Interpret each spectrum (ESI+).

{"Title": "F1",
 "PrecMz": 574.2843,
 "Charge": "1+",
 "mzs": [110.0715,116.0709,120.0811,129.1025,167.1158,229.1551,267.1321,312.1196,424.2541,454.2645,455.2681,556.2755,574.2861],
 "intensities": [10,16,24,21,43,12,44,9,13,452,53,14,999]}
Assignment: Best ion formula, uncertain: C26H41N5NaO8+. Another ion of the same compound would help confirm this. (p = 0.52). It comes off at 3.3 min.
Annotated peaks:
  574.2861 C26H41N5NaO8+ precursor
  267.1321 C11H20N2NaO4+
  167.1158 C7H16N2NaO+
  129.1025 C6H13N2O+
  120.0811 C8H10N+

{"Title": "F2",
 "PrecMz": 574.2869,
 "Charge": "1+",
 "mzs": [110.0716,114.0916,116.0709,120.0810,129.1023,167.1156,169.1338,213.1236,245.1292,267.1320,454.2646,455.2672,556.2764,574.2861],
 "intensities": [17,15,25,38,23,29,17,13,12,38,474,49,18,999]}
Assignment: Fragments with one fitting formula: 120.0810 C8H10N+, 116.0709 C5H10NO2+. No formula scored well. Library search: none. It comes off at 3.3 min.

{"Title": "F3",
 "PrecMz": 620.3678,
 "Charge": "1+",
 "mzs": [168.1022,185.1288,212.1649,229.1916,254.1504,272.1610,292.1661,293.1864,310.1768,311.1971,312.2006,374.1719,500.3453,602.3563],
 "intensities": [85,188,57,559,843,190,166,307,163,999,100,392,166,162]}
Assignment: Mass differences fit H2O to 602.3563. Tentative formulas, best first: C29H55N3O9P+, score 0.31. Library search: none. It comes off at 3.3 min.

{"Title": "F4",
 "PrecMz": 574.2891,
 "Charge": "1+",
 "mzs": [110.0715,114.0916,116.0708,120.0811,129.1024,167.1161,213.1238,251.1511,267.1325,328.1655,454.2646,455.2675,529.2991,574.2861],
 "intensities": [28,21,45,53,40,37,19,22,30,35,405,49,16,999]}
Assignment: Fragments with one fitting formula: 129.1024 C6H13N2O+, 120.0811 C8H10N+, 116.0708 C5H10NO2+, 114.0916 C6H12NO+. No formula scored well. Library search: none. It comes off at 3.3 min.

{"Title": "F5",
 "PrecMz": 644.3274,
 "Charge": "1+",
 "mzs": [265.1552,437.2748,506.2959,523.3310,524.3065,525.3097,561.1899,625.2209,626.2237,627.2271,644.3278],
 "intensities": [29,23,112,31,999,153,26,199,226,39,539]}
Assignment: Best ion formula, uncertain: C30H47N5NaO9+. Another ion of the same compound would help confirm this. (p = 0.51). It comes off at 3.3 min.

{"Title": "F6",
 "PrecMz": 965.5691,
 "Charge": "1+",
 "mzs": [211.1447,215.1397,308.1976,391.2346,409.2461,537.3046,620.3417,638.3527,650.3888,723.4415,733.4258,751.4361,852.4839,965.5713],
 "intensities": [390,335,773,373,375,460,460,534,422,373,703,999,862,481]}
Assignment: Ion C45H77N10O13+, likely [M+H]+ of C45H76N10O13; structure open. (p = 0.85). It comes off at 3.3 min.
Structure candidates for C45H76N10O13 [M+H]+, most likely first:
  51% CCC(C)C(N)C(=O)N1CCCC1C(=O)N1CCCC1C(=O)NC(CC(C)C)C(=O)NC(C(=O)NC(CCC(N)=O)C(=O)NC(C(=O)N1CCCC1C(=O)NC(C(=O)O)C(C)C)C(C)O)C(C)O
  49% not listed
Annotated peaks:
  965.5713 C45H77N10O13+ precursor
  308.1976 C16H26N3O3+
  215.1397 C10H19N2O3+
  211.1447 C11H19N2O2+

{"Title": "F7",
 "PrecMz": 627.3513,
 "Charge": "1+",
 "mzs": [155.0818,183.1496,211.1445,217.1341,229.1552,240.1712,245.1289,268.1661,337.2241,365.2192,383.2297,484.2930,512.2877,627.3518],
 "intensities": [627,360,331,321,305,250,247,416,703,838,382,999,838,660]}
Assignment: Ion C32H47N6O7+, likely [M+H]+ of C32H46N6O7; structure open. (p = 0.85). It comes off at 3.3 min.
Structure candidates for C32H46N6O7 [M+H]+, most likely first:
  7% CCC(C)C(NC(=O)C1CCCN1C(=O)CNC(=O)C1CCCN1C(=O)C(N)Cc1ccccc1)C(=O)N1CCCC1C(=O)O (in silico)
  5% CC(C)CC(NC(=O)C1CCCN1C(=O)CNC(=O)C1CCCN1C(=O)C(N)Cc1ccccc1)C(=O)N1CCCC1C(=O)O (in silico)
  88% not listed
Annotated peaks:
  627.3518 C32H47N6O7+ precursor
  512.2877 C27H38N5O5+
  484.2930 C26H38N5O4+
  383.2297 C18H31N4O5+
  365.2192 C18H29N4O4+
  337.2241 C17H29N4O3+
  268.1661 C13H22N3O3+
  245.1289 C14H17N2O2+
  240.1712 C12H22N3O2+
  229.1552 C11H21N2O3+
  217.1341 C13H17N2O+
  211.1445 C11H19N2O2+
  183.1496 C10H19N2O+
  155.0818 C7H11N2O2+

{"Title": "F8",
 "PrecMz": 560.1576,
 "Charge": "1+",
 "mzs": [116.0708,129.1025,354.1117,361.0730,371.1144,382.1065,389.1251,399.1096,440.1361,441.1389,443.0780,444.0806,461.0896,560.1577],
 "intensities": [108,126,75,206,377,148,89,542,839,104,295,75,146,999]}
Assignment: Fragments with one fitting formula: 129.1025 C6H13N2O+, 116.0708 C5H10NO2+. No formula scored well. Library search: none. It comes off at 3.4 min.

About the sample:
Source: Streptomyces sp.
Mass spectrometer: Q Exactive
Material: culture extract
Time: 14 days
Method: C18 reversed phase, positive mode DDA, Q Exactive
Extract: methanol
Medium: ISP-2 agar
Title: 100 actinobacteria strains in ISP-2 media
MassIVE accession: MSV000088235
